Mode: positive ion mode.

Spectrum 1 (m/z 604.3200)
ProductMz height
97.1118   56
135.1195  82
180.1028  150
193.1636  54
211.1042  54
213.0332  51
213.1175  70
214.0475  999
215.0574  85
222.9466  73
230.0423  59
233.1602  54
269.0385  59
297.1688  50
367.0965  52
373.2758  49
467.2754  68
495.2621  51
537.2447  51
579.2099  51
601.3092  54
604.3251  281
C34H47NNaO7+; most likely C34H47NO7 as [M+Na]+. No structure assigned. Likely class: Steroids and steroid derivatives. This ion alone may not settle the call. Estimated probability 0.88. Retention time: 355 s.
Peaks:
- 604.3251 = C34H47NNaO7+ precursor
- 467.2754 = C27H40NaO5+
- 373.2758 = C24H37O3+
- 230.0423 = C10H9NNaO4+
- 214.0475 = C10H9NNaO3+
- 180.1028 = C10H14NO2+

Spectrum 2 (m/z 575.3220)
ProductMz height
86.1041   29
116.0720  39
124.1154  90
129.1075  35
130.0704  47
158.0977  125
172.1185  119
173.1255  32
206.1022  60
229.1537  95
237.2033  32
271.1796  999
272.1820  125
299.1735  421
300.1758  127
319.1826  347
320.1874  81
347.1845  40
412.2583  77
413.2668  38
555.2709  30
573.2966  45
By mass alone: 172.1185 C6H14N5O+, 158.0977 C11H12N+. Retention time: 357 s.

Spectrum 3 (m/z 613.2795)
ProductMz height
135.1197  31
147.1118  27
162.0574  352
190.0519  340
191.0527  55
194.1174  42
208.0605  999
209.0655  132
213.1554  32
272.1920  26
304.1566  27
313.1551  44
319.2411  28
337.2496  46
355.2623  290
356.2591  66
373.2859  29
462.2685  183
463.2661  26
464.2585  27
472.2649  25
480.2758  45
[M+NH4]+ of C26H45NO10S2; a weak lead is 3-Sulfocholyltaurine, CC(CCC(=O)NCCS(=O)(=O)O)C1CCC2C3C(O)CC4CC(OS(=O)(=O)O)CCC4(C)C3CC(O)C12C or something close to it. Likely class: Steroids and steroid derivatives. A better scan would help confirm this. Estimated probability 0.52. Retention time: 359 s.
Peaks:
- 356.2591 = C23H34NO2+
- 337.2496 = C19H33N2O3+
- 313.1551 = C18H21N2O3+
- 208.0605 = C10H10NO4+
- 194.1174 = C11H16NO2+
- 162.0574 = C6H12NO2S+
Possible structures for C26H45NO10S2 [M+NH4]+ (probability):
- 0.25 3-Sulfocholyltaurine, CC(CCC(=O)NCCS(=O)(=O)O)C1CCC2C3C(O)CC4CC(OS(=O)(=O)O)CCC4(C)C3CC(O)C12C
- 0.12 CC(CCC(=O)NCCS(=O)(=O)O)C1CCC2C3C(OS(=O)(=O)O)CC4CC(O)CCC4(C)C3CC(O)C12C
- 0.03 CC(CCC(=O)NCCS(=O)(=O)O)C1CCC2C3C(O)CC4CC(O)CCC4(C)C3CC(OS(=O)(=O)O)C12C (in silico)
- 0.60 none of these

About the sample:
Source: Mus musculus
Mass spectrometer: maXis 4G
Study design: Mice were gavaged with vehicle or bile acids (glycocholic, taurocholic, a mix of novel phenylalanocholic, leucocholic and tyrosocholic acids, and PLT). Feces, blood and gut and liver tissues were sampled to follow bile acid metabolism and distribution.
Run details: time: time point 3; material: feces; extract: methanol-water (7:3); treatment: glycocholic acid gavage
Project: Bile acids gavage experiment
